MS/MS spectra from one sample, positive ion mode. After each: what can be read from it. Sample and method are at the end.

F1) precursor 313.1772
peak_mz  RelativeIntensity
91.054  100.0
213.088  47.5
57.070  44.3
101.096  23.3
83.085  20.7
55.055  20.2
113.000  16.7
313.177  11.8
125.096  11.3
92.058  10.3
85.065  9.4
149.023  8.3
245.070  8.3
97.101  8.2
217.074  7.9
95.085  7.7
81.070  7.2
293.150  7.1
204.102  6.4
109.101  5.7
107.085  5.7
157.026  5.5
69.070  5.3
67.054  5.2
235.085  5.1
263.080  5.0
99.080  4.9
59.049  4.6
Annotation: Ion formula probably C18H26NaO3+. Estimated probability 0.55. RT 5.6 min.
Peak formulas, by exact mass: 55.055: C4H7+ | 57.070: C4H9+ | 59.049: C3H7O+ | 67.054: C5H7+ | 69.070: C5H9+ | 81.070: C6H9+ | 83.085: C6H11+ | 85.065: C5H9O+ | 91.054: C7H7+ | 95.085: C7H11+ | 97.101: C7H13+ | 99.080: C6H11O+ | 101.096: C6H13O+ | 107.085: C8H11+ | 109.101: C8H13+ | 125.096: C8H13O+ | 149.023: C8H5O3+ | 157.026: C8H6NaO2+ | 213.088: C12H14NaO2+ | 313.177: C18H26NaO3+ (precursor)

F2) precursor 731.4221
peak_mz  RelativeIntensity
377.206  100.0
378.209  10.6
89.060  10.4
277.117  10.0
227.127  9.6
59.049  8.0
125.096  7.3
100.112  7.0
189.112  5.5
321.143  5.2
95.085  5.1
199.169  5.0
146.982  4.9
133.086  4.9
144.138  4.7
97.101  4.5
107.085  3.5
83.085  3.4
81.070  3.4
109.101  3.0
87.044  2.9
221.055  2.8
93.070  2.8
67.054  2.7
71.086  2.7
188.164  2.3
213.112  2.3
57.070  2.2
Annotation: Ion C32H70NaO12P2+, likely [2M+Na]+ of C16H35O6P; structure open. This ion alone may not settle the call. Estimated probability 0.76. RT 6.6 min.
Peak formulas, by exact mass: 59.049: C3H7O+ | 89.060: C4H9O2+ | 95.085: C7H11+ | 97.101: C7H13+ | 125.096: C8H13O+ | 133.086: C6H13O3+ | 189.112: C9H17O4+ | 199.169: C12H23O2+ | 227.127: C12H19O4+ | 277.117: C10H23NaO5P+ | 321.143: C12H27NaO6P+ | 377.206: C16H35NaO6P+

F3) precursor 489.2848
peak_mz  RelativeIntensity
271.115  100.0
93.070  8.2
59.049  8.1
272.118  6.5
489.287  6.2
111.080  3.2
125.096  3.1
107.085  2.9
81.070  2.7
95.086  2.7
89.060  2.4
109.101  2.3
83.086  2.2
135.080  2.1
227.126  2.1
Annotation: By mass alone: 93.070 C7H9+, 59.049 C3H7O+. RT 6.3 min.

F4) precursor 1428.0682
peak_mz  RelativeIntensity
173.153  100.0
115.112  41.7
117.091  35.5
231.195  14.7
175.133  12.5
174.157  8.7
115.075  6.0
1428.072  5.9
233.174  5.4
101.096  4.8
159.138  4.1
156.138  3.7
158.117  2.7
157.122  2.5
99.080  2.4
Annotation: By mass alone: 173.153 C10H21O2+, 117.091 C6H13O2+, 115.112 C7H15O+, 115.075 C6H11O2+. RT 10.5 min.

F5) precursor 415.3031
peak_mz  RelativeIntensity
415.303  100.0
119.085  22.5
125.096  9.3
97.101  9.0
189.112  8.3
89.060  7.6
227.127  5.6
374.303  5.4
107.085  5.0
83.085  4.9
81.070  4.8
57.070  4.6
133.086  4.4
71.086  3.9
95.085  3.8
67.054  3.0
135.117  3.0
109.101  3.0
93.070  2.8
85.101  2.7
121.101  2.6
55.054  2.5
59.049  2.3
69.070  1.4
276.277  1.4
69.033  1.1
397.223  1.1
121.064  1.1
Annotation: By mass alone: 135.117 C10H15+, 133.086 C6H13O3+, 125.096 C8H13O+, 121.101 C9H13+, 119.085 C9H11+, 109.101 C8H13+, 107.085 C8H11+, 97.101 C7H13+, 95.085 C7H11+, 93.070 C7H9+, 89.060 C4H9O2+, 85.101 C6H13+, 83.085 C6H11+, 81.070 C6H9+, 71.086 C5H11+, 69.070 C5H9+, 69.033 C4H5O+, 67.054 C5H7+, 59.049 C3H7O+, 57.070 C4H9+, 55.054 C4H7+. Often a marker: 133.086 (polyethylene glycol unit), 89.060 (polyethylene glycol unit); isomers are possible. RT 9.0 min.

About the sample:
Source given for the study: built environment
Mass spectrometer: Q Exactive
Sample metadata: method: C18 positive ESI Q Exactive Plus; extract: 50% ethanol; material: metal surface swab; surface location: floor_addIfOfficeOrLab; setting: teaching building
Data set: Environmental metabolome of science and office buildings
Tags: built environment
Accession: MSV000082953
